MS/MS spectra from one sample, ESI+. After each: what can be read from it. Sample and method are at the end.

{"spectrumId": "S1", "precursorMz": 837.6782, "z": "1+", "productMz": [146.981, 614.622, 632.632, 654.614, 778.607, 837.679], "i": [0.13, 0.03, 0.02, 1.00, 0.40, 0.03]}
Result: Likely the lipid SM 42:1;O2 (C47H95N2O6P, [M+Na]+). Confidence 0.83. tR 3984 s.
Peak assignments: 837.679 precursor | 778.607 C44H86NNaO6P+ (C3H9N lost) | 146.981 C2H5NaO4P+

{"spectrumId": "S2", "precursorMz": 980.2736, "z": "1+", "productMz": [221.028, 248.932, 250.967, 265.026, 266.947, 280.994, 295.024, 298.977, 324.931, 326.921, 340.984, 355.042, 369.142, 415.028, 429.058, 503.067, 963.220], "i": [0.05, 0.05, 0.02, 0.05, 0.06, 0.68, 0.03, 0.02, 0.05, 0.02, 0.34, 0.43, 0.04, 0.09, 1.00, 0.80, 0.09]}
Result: Likely siloxane background ion. A better scan would help confirm this. Confidence 0.93. tR 3986 s.

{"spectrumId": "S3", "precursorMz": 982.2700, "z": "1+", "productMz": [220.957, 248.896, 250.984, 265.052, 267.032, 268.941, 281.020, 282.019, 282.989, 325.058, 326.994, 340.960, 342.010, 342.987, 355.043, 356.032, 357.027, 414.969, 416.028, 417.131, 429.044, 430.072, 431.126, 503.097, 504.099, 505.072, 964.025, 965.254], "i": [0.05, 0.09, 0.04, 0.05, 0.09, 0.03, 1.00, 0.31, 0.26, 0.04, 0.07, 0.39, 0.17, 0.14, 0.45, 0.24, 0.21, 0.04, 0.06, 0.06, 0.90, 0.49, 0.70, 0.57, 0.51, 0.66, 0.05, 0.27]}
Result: Likely siloxane background ion. A better scan would help confirm this. Confidence 0.93. tR 3987 s.

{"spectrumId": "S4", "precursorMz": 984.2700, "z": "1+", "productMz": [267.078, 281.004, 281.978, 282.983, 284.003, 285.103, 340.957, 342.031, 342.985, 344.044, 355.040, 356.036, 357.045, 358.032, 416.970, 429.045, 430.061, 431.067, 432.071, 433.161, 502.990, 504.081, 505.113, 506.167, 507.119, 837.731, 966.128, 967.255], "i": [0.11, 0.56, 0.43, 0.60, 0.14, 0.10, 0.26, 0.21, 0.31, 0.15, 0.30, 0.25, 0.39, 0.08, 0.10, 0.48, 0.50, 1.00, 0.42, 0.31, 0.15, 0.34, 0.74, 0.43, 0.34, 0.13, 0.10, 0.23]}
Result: Likely siloxane background ion. A better scan would help confirm this. Confidence 0.93. tR 3989 s.

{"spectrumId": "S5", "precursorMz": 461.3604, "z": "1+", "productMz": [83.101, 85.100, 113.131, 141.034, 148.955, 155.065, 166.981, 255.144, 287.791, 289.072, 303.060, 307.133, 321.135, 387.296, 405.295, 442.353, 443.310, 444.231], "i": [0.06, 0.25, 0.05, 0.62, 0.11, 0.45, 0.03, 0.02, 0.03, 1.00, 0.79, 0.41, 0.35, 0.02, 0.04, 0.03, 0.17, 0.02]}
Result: Tentative composition C29H49O4+. A better scan would help confirm this. Some main peaks are unassigned, so the spectrum may be mixed. tR 4007 s.

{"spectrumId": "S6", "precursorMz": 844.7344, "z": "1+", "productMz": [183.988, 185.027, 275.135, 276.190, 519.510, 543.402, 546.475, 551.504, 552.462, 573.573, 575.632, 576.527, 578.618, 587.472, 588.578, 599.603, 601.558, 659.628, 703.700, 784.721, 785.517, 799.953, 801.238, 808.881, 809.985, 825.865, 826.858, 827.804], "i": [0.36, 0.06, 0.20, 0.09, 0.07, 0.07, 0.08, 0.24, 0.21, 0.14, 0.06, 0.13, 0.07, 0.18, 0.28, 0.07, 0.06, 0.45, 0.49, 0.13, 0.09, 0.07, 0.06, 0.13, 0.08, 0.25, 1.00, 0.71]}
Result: Tentative composition C53H98NO6+. tR 4009 s.

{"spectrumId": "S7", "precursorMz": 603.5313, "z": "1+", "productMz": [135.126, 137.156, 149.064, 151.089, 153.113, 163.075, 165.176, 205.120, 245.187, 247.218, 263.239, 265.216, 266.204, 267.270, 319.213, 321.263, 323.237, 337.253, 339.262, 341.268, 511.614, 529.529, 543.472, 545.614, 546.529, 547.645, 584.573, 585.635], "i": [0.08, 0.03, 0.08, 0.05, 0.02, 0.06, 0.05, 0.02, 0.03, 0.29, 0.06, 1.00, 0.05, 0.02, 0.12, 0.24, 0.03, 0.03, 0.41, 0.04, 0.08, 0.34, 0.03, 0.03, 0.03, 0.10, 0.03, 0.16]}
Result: Composition C39H71O4+; not identified further. A better scan would help confirm this. tR 4010 s.

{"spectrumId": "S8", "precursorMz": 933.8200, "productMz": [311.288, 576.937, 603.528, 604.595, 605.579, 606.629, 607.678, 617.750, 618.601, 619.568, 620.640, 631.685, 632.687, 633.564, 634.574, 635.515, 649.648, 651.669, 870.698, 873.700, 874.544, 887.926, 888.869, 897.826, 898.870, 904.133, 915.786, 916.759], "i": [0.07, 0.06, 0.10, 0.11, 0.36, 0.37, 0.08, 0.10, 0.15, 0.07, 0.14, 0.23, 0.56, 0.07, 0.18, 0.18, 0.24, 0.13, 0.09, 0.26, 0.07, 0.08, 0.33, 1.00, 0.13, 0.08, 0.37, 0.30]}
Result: Tentative composition C57H109N2O7+. Another ion of the same compound would help confirm this. tR 4010 s.

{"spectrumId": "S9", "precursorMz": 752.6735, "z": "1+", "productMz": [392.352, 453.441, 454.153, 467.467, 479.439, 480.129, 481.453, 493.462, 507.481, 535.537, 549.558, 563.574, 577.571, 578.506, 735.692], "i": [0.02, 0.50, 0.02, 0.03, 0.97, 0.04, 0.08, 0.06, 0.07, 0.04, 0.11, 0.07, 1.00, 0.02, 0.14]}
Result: Composition C46H90NO6+; not identified further. A better scan would help confirm this. Some main peaks are unassigned, so the spectrum may be mixed. tR 4020 s.

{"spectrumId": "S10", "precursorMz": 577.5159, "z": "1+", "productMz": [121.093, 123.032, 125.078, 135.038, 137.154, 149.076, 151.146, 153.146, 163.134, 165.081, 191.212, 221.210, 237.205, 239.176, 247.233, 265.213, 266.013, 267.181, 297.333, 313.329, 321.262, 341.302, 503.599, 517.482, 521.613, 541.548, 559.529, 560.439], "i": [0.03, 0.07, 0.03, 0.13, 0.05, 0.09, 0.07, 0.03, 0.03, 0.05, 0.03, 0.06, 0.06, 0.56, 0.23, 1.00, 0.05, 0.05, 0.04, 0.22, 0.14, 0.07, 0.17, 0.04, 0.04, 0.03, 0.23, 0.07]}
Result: Composition C37H69O4+; not identified further. A better scan would help confirm this. Some main peaks are unassigned, so the spectrum may be mixed. tR 4025 s.

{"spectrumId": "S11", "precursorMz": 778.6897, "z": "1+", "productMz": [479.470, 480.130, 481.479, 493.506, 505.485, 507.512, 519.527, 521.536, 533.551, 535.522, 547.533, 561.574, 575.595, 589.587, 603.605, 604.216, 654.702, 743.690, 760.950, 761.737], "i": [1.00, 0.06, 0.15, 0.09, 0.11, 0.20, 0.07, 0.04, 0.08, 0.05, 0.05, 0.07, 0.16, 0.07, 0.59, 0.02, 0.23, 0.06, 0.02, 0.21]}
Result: Composition C48H92NO6+; not identified further. Likely class: Glycerolipids. A better scan would help confirm this. Confidence 0.93. tR 4028 s.
Peak assignments: 603.605 C41H79O2+ (C7H13NO4 lost) | 507.512 C34H67O2+

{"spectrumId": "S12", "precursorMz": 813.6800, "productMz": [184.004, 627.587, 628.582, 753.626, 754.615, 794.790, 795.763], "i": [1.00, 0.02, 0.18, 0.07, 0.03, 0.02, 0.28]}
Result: A weak lead: SM 42:2;O2, C47H93N2O6P, [M+H]+. A better scan would help confirm this. Confidence 0.66. tR 4036 s.
Peak assignments: 753.626 C44H86N2O5P+ (C3H8O lost) | 184.004 C6H5N2O3P+•

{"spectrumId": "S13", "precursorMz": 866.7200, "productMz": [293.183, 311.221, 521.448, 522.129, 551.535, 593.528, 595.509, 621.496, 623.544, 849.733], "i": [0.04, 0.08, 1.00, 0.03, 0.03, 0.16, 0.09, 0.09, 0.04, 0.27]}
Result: Tentative composition C55H96NO6+. A better scan would help confirm this. tR 4037 s.

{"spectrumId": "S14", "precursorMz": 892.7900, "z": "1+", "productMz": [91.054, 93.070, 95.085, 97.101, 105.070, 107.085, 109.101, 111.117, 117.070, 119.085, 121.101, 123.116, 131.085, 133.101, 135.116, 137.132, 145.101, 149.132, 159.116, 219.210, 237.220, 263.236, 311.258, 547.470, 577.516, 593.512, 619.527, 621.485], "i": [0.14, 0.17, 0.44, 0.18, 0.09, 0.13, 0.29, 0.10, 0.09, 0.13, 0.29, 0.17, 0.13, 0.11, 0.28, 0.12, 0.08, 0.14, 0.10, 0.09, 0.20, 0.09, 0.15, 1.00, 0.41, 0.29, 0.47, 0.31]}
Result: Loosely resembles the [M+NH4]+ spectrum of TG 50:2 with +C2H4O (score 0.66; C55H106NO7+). Low-mass fragments fit 159.116 C12H15+, 149.132 C11H17+, 145.101 C11H13+, 137.132 C10H17+, 135.116 C10H15+, 133.101 C10H13+, 131.085 C10H11+, 123.116 C9H15+, 121.101 C9H13+, 119.085 C9H11+, 117.070 C9H9+, 111.117 C8H15+, 109.101 C8H13+, 107.085 C8H11+, 105.070 C8H9+, 97.101 C7H13+, 95.085 C7H11+, 93.070 C7H9+, 91.054 C7H7+. tR 4040 s.

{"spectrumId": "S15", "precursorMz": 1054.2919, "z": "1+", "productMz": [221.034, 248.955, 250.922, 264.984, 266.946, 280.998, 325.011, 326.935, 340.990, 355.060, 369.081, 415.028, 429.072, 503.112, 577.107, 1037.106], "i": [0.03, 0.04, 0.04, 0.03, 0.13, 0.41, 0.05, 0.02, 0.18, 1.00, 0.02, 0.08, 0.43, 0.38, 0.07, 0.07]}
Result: Likely siloxane background ion. A better scan would help confirm this. Confidence 0.93. tR 4044 s.

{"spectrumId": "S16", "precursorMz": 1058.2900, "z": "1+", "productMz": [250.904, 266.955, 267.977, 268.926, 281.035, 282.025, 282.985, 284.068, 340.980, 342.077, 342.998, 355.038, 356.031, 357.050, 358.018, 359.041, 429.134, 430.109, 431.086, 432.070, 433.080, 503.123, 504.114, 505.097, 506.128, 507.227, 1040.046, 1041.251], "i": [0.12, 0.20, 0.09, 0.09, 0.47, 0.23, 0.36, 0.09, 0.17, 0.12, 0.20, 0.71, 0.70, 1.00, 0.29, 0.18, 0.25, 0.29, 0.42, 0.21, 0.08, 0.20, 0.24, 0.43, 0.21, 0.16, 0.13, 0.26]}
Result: Likely siloxane background ion. A better scan would help confirm this. Confidence 0.93. tR 4045 s.

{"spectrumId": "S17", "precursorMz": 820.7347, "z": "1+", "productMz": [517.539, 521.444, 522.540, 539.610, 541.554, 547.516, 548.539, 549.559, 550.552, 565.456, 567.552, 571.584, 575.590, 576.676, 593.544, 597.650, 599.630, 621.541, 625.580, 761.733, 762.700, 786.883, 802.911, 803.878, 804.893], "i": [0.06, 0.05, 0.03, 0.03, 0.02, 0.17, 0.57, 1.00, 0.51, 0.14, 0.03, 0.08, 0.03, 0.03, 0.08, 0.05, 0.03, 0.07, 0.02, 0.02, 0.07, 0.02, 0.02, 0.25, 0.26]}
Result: Tentative composition C51H98NO6+. Confidence 0.77. tR 4058 s.
Peak assignments: 621.541 C39H73O5+ (C12H25NO lost) | 550.552 C36H72NO2+ | 549.559 C37H73O2+ | 548.539 C36H70NO2+

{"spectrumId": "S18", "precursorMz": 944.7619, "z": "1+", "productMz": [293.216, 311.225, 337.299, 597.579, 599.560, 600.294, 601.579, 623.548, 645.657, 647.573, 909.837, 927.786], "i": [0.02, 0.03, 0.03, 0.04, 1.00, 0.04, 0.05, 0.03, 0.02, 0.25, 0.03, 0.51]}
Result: Tentative composition C61H102NO6+. tR 4059 s.
Peak assignments: 647.573 C45H75O2+ | 599.560 C37H75O5+

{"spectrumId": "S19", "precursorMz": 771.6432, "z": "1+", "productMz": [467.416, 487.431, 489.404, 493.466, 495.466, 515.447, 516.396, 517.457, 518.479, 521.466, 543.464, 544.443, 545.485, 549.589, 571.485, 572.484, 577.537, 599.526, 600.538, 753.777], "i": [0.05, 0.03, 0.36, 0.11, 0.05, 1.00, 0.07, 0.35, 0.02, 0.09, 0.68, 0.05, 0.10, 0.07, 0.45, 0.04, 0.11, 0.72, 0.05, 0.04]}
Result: Composition C47H88NaO6+; not identified further. A better scan would help confirm this. tR 4061 s.

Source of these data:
Organism: Mus musculus
Mass spectrometer: LTQ Orbitrap Velos
Preparation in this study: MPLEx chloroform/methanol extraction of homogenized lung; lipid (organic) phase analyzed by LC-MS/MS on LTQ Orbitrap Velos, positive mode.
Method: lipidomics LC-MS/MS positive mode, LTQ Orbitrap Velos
Time: 1 days
Material: lung
Data set: Mouse lung lipidome response to a wild type infectious clone of H7N9 Influenza virus and mutants
